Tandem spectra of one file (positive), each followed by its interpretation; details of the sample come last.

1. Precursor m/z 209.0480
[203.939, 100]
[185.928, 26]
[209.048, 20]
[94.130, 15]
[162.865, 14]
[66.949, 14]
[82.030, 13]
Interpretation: Reads as inorganic or metal-containing ion. This scan alone may not settle the call. Elutes at 591 s.

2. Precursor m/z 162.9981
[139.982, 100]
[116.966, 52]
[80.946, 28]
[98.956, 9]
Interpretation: Reads as inorganic or metal-containing ion. Elutes at 595 s.

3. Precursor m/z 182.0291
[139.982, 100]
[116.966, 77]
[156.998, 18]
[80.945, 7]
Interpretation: Reads as inorganic or metal-containing ion. Elutes at 598 s.

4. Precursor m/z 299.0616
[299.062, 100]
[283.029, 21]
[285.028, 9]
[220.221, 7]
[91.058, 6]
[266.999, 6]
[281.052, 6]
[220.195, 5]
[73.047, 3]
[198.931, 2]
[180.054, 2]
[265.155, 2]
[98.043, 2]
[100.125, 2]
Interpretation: Best ion formula, uncertain: C12H16N2O3PS+. This scan alone may not settle the call. Elutes at 600 s.

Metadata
The study covers: Botrytis cinerea, Bacillus subtilis
Acquired on: Q Exactive HF
Method: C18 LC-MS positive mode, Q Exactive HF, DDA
Data set: Botrytis-Bacillus - Interaction
Keywords: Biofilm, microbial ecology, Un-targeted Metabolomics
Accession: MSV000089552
